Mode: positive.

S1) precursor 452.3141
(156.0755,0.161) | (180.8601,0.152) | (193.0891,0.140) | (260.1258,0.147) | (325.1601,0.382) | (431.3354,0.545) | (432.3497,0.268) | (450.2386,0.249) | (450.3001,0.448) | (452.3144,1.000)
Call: No confident formula. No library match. Observed at 219 s.

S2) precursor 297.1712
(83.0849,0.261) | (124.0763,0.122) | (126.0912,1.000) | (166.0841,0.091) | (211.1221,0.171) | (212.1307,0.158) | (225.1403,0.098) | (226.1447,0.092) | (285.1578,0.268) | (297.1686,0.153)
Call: By mass alone: 126.0912 C7H12NO+, 124.0763 C7H10NO+, 83.0849 C6H11+. Ranked ion formulas (unconfirmed): C17H21N4O+, score 0.44. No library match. Observed at 208 s.

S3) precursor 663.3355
(180.1031,0.093) | (321.1779,0.189) | (327.1649,0.069) | (343.1180,0.065) | (343.1633,1.000) (C17H24N2NaO4+) | (344.1686,0.160) | (345.1767,0.081) | (351.2149,0.071) | (661.3537,0.089) | (663.3351,0.100) (C34H48N4NaO8+ (precursor))
Call: C34H48N4NaO8+; most likely C17H24N2O4 as [2M+Na]+. No structure assigned. Another ion of the same compound would help confirm this. Observed at 201 s.

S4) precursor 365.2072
(126.0928,0.199) | (136.0609,0.130) (C4H10NO4+) | (162.0903,0.209) (C10H12NO+) | (180.1016,1.000) (C10H14NO2+) | (222.1120,0.134) (C12H16NO3+) | (240.1222,0.780) (C12H18NO4+) | (243.1041,0.140) | (305.1882,0.206) | (363.1762,0.143) | (365.2052,0.904) (C19H29N2O5+ (precursor))
Call: Tentative composition C19H29N2O5+. Observed at 212 s.

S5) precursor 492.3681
(128.0698,0.109) (C6H10NO2+) | (474.3577,1.000) (C29H48NO4+ loss of H2O) | (475.3610,0.417) | (476.3641,0.050) | (492.3686,0.272) (C29H50NO5+ (precursor))
Call: Tentative composition C29H50NO5+. A better scan would help confirm this. Observed at 203 s.

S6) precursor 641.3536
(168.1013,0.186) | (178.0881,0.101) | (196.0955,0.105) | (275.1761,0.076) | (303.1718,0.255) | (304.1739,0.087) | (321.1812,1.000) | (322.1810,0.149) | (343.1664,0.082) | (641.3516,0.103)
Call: Possibly a dimer of the ion at 321.1812. No confident formula. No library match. Observed at 201 s.

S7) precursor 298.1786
(83.0845,0.224) (C6H11+) | (126.0905,1.000) (C7H12NO+) | (127.0944,0.075) | (160.0736,0.083) (C8H11NNaO+) | (166.0859,0.201) (C9H12NO2+) | (180.1037,0.087) | (198.1170,0.083) | (211.1240,0.106) | (225.1376,0.142) | (298.1810,0.326) (C17H25NNaO2+ (precursor))
Call: Tentative composition C17H25NNaO2+. A better scan would help confirm this. Observed at 211 s.
Chance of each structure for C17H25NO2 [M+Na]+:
  Menthyl anthranilate, CC1CCC(C(C)C)C(OC(=O)c2ccccc2N)C1 13%
  none of these 87%

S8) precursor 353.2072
(126.0909,0.143) (C7H12NO+) | (136.0753,0.319) (C8H10NO+) | (164.0704,1.000) (C9H10NO2+) | (165.0720,0.090) | (182.0807,0.787) (C9H12NO3+) | (183.0857,0.101) | (249.0864,0.049) | (347.1206,0.042) | (351.1776,0.120) | (351.2152,0.500)
Call: Tentative composition C18H29N2O5+. A better scan would help confirm this. Observed at 203 s.
Chance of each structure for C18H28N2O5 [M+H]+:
  CC(C)(C)OC(=O)NC(C=CC(=O)OC1CCC1)CC1CCNC1=O 11%
  none of these 89%

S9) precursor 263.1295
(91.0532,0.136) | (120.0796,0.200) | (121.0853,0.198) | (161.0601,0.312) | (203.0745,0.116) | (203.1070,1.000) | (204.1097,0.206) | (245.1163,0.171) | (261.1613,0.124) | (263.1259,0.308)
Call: Mass differences fit C2H4O2 to 203.1070. By mass alone: 121.0853 C5H13O3+. No confident formula. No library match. Observed at 199 s.

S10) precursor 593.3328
(211.1247,0.079) | (285.1586,0.161) (C17H21N2O2+) | (343.1647,1.000) (C19H23N2O4+) | (344.1724,0.798) (C19H24N2O4+•) | (345.1793,0.334) (C19H25N2O4+) | (468.2517,0.215) (C31H34NO3+) | (469.2547,0.186) (C26H35N3O5+•) | (470.2643,0.125) (C26H36N3O5+) | (591.3161,0.514) | (593.3323,0.800) (C33H45N4O6+ (precursor))
Call: C33H45N4O6+; most likely C33H44N4O6 as [M+H]+. No structure assigned. Observed at 207 s.
Chance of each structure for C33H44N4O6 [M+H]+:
  CCC1=C(C)C(=O)NC1CC1=NC(=Cc2[nH]c(CC3NC(=O)C(CC)C3C)c(C)c2CCC(=O)O)C(CCC(=O)O)=C1C (in silico) 12%
  CCC=C(C)C(Cc1[nH]c(C=C2N=C(CC3NC(=O)C(C)=C3CC)C(C)=C2CCC(=O)O)c(CCC(=O)O)c1C)NC=O 4%
  none of these 84%

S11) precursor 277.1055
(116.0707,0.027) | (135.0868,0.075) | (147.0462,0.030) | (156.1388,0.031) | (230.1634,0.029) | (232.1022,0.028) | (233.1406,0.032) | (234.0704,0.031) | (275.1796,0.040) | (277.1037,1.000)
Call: Composition C13H18NaO5+; not identified further. Another ion of the same compound would help confirm this. Observed at 199 s.

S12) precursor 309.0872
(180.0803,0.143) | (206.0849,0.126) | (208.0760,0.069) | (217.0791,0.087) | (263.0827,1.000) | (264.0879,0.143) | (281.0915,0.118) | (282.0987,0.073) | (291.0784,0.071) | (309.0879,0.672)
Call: C17H13N2O4+; most likely C17H12N2O4 as [M+H]+. No structure assigned. Observed at 208 s.

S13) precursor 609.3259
(180.1002,0.465) (C8H12N4O+•) | (302.0999,0.165) (C14H14N4O4+•) | (303.1712,0.601) (C17H23N2O3+) | (315.1349,0.167) (C17H19N2O4+) | (317.1496,1.000) (C17H21N2O4+) | (330.0977,0.569) (C17H16NO6+) | (482.1469,0.245) | (607.2297,0.323) | (607.3145,0.260) | (609.3260,0.514) (C33H45N4O7+ (precursor))
Call: C33H45N4O7+; most likely C33H44N4O7 as [M+H]+. No structure assigned. A better scan would help confirm this. Observed at 219 s.
Chance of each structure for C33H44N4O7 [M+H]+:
  CCC1=C(C)C(Cc2[nH]c(Cc3[nH]c(CC4NC(=O)C(C)=C4CCO)c(C)c3CCC(=O)O)c(CCC(=O)O)c2C)NC1=O 22%
  CC=C1C(=O)NC(Cc2[nH]c(Cc3[nH]c(=CC4NC(=O)C(C)C4CC)c(=CO)c3CCC(=O)O)c(CCC(=O)O)c2C)C1C 3%
  CCC1C(=O)NC(Cc2[nH]c(Cc3[nH]c(C=C4NC(=O)C(C)C4CC)c(C)c3CCC(=O)O)c(CCC(=O)O)c2C)C1=CO 3%
  none of these 72%

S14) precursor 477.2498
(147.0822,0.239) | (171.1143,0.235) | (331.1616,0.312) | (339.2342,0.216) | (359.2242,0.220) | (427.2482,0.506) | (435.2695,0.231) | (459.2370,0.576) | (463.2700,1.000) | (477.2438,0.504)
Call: Mass differences fit H2O to 459.2370. No confident formula. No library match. Observed at 221 s.

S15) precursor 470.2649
(126.0913,0.052) (C7H12NO+) | (166.0869,0.056) (C9H12NO2+) | (271.1458,0.059) | (272.1509,0.059) (C16H20N2O2+•) | (285.1584,0.069) (C17H21N2O2+) | (344.1747,0.088) | (345.1806,0.588) (C19H25N2O4+) | (346.1850,0.139) | (468.3086,0.054) | (470.2659,1.000) (C26H36N3O5+ (precursor))
Call: Tentative composition C26H36N3O5+. May be an in-source fragment. Observed at 198 s.

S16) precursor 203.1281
(79.0533,0.075) (C6H7+) | (81.0692,0.084) (C6H9+) | (97.1021,0.099) | (105.0337,0.070) (C7H5O+ loss of C3H14O3) | (121.1020,0.215) (C9H13+ loss of CH6O4) | (139.1117,0.335) (C9H15O+ loss of CH2O2 + H2O) | (157.1215,0.111) (C9H17O2+ loss of CH2O2) | (167.1098,0.078) | (185.1156,0.391) | (203.1280,1.000) (C10H19O4+ (precursor))
Call: C10H19O4+; most likely C10H18O4 as [M+H]+. No structure assigned. Observed at 202 s.
Chance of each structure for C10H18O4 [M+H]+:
  Sebacic acid, O=C(O)CCCCCCCCC(=O)O 35%
  CC1C(O)OCC2C1CC(O)C2(C)O 3%
  none of these 62%

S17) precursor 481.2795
(325.1794,0.141) | (343.1884,0.072) | (385.2010,0.079) (C23H29O5+ loss of C3H12O3) | (385.2324,0.068) | (409.2395,0.111) | (427.2495,0.156) (C26H35O5+ loss of 3 H2O) | (428.2480,0.072) | (445.2581,1.000) (C26H37O6+ loss of 2 H2O) | (446.2604,0.329) | (463.2708,0.231) (C26H39O7+ loss of H2O)
Call: Tentative composition C26H41O8+. Observed at 206 s.

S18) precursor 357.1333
(107.0489,0.111) (C7H7O+) | (131.0486,0.349) (C9H7O+) | (133.0643,0.171) (C9H9O+) | (145.0640,0.336) (C10H9O+) | (149.0588,0.134) (C9H9O2+) | (173.0599,1.000) (C11H9O2+) | (174.0629,0.122) | (321.1148,0.343) | (322.1161,0.149) | (339.1185,0.115)
Call: C20H21O6+; most likely C20H20O6 as [M+H]+. No structure assigned. A better scan would help confirm this. Observed at 206 s.

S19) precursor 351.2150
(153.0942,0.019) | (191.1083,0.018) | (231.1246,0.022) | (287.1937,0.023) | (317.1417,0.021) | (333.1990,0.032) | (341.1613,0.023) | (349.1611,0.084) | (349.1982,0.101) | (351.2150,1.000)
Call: Tentative composition C18H32NaO5+. A better scan would help confirm this. Observed at 218 s.

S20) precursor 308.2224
(107.0866,0.015) | (122.0594,0.030) (C7H8NO+) | (136.0759,0.053) (C8H10NO+) | (179.1347,0.027) | (206.1532,0.017) (C13H20NO+) | (262.2149,0.018) | (290.2116,0.194) (C18H28NO2+ loss of H2O) | (291.1894,0.021) | (291.2173,0.030) | (308.2228,1.000) (C18H30NO3+ (precursor))
Call: C18H30NO3+; most likely C18H29NO3 as [M+H]+. No structure assigned. A better scan would help confirm this. Observed at 214 s.
Chance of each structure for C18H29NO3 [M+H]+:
  O=C(O)CC1(CN2CC3(CCCCC3)CC2=O)CCCCC1 34%
  none of these 66%

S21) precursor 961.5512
(315.2311,0.187) (C21H31O2+) | (357.2426,0.101) (C23H33O3+) | (375.2526,0.191) (C23H35O4+) | (385.2362,0.110) (C24H33O4+) | (387.2199,0.140) | (403.2479,0.098) (C24H35O5+) | (445.2596,0.200) (C26H37O6+) | (481.2799,1.000) (C26H41O8+) | (482.2832,0.304) | (961.5491,0.143) (C52H81O16+ (precursor))
Call: Tentative composition C52H81O16+. Observed at 211 s.

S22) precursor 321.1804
(126.0907,0.619) (C7H12NO+) | (136.0756,0.349) (C8H10NO+) | (150.0914,0.812) (C9H12NO+) | (168.1034,1.000) | (178.0869,0.890) (C10H12NO2+) | (196.0970,0.513) (C10H14NO3+) | (293.1878,0.345) | (303.1716,0.853) (C17H23N2O3+ loss of H2O) | (304.1732,0.212) | (321.1825,0.881) (C17H25N2O4+ (precursor))
Call: C17H25N2O4+; most likely C17H24N2O4 as [M+H]+. No structure assigned. Observed at 201 s.

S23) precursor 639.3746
(180.1036,0.094) | (285.1584,0.135) (C17H21N2O2+) | (343.1666,0.204) (C19H23N2O4+) | (344.1737,0.385) (C19H24N2O4+•) | (345.1759,0.131) | (468.2529,0.869) | (469.2523,0.201) | (593.3333,1.000) (C33H45N4O6+ loss of C2H6O) | (594.3391,0.351) | (639.3765,0.868) (C35H51N4O7+ (precursor))
Call: C35H51N4O7+; most likely C35H50N4O7 as [M+H]+. No structure assigned. Observed at 219 s.

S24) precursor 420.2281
(220.0999,0.044) | (235.1244,0.135) | (236.1304,0.059) | (295.1444,1.000) (C18H19N2O2+) | (296.1473,0.180) | (420.2291,0.954) (C25H30N3O3+ (precursor))
Call: Tentative composition C25H30N3O3+. Observed at 205 s.

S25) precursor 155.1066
(95.0851,0.565) (C7H11+ loss of C2H4O2) | (96.0875,0.061) | (109.1016,0.239) (C8H13+ loss of CH2O2) | (110.1030,0.099) | (113.0588,0.104) (C6H9O2+ loss of C3H6) | (113.9628,0.066) | (119.0846,0.384) (C9H11+ loss of 2 H2O) | (131.9739,0.122) | (137.0945,0.297) | (155.1064,1.000) (C9H15O2+ (precursor))
Call: C9H15O2+; most likely C9H14O2 as [M+H]+. No structure assigned. A better scan would help confirm this. Observed at 217 s.
Chance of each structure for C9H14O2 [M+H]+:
  5-pent-1-enyloxolan-2-one, CCCC=CC1CCC(=O)O1 13%
  5-(3-methylbut-1-enyl)oxolan-2-one, CC(C)C=CC1CCC(=O)O1 4%
  none of these 83%

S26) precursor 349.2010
(241.1915,0.128) | (257.1898,0.475) (C18H25O+ loss of C2H4O4) | (273.1915,0.123) | (285.1285,0.159) | (285.1861,0.734) (C19H25O2+ loss of CH2O2 + H2O) | (303.1390,0.212) | (303.1960,1.000) (C19H27O3+ loss of CH2O2) | (304.1939,0.163) | (331.1890,0.219) (C20H27O4+ loss of H2O) | (349.1984,0.434)
Call: C20H29O5+; most likely C20H28O5 as [M+H]+. No structure assigned. Observed at 214 s.

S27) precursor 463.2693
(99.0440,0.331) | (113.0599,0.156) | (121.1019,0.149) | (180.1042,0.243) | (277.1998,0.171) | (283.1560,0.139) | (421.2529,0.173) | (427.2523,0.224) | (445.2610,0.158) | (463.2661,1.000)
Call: Tentative composition C26H39O7+. A better scan would help confirm this. Observed at 222 s.

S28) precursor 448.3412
(161.1333,0.183) (C12H17+) | (255.2103,0.078) (C19H27+) | (273.2214,0.301) (C19H29O+) | (274.2274,0.071) | (383.2981,0.068) | (428.3152,0.061) | (430.3315,1.000) (C27H44NO3+ loss of H2O) | (431.3345,0.203) | (446.2288,0.059) | (448.3438,0.748) (C27H46NO4+ (precursor))
Call: Composition C27H46NO4+; not identified further. Class: Steroids and steroid derivatives. A better scan would help confirm this. Observed at 204 s.

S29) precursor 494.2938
(396.3253,0.351) (C27H42NO+ loss of H2O4S) | (397.3371,0.092) | (414.3357,1.000) (C27H44NO2+ loss of SO3) | (415.3434,0.322) | (416.3410,0.080) | (474.3563,0.166) | (491.2621,0.111) | (492.2610,0.080) | (492.3666,0.182) | (494.2919,0.604) (C27H44NO5S+ (precursor))
Call: Tentative composition C27H44NO5S+. Observed at 215 s.

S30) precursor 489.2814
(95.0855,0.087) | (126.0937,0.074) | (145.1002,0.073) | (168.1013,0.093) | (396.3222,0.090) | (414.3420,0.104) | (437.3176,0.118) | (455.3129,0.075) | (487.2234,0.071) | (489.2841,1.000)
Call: Tentative composition C26H42NaO7+. Another ion of the same compound would help confirm this. Observed at 215 s.

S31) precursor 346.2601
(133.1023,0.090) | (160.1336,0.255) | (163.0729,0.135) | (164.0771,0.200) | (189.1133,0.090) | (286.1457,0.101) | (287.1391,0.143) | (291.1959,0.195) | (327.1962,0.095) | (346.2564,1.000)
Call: By mass alone: 160.1336 C8H18NO2+. No confident formula. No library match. Observed at 204 s.

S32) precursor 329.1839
(144.1388,0.130) (C8H18NO+) | (149.0598,0.628) (C9H9O2+) | (189.1254,0.059) (C11H18NaO+) | (209.1204,0.065) (C15H15N+•) | (211.0975,0.044) | (267.0726,0.044) | (277.1802,0.062) (C17H25O3+ loss of HN2Na) | (293.1824,0.047) | (295.1889,0.093) | (329.1837,1.000)
Call: Tentative composition C17H26N2NaO3+. Observed at 224 s.

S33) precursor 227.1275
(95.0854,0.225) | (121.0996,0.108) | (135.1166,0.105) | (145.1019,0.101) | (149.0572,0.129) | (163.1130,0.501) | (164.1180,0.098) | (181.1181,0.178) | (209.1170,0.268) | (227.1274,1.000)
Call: Tentative composition C12H19O4+. Observed at 212 s.

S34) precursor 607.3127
(180.1022,0.368) (C10H14NO2+) | (303.1719,0.451) (C20H21N3+•) | (315.1334,0.161) (C17H19N2O4+) | (317.1490,1.000) (C17H21N2O4+) | (318.1537,0.195) | (330.0954,0.372) (C15H14N4O5+•) | (337.1010,0.131) | (482.1447,0.472) | (605.3002,0.145) | (607.3057,0.310) (C33H43N4O7+ (precursor))
Call: Tentative composition C33H43N4O7+. Class: Tetrapyrroles and derivatives. Observed at 220 s.

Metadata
Sample origin: Homo sapiens
MS platform: maXis
Preparation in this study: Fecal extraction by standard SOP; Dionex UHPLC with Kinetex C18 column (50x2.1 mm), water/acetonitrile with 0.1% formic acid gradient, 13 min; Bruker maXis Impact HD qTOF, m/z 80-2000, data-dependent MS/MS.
Material: feces
Dataset: Danone fermentation study
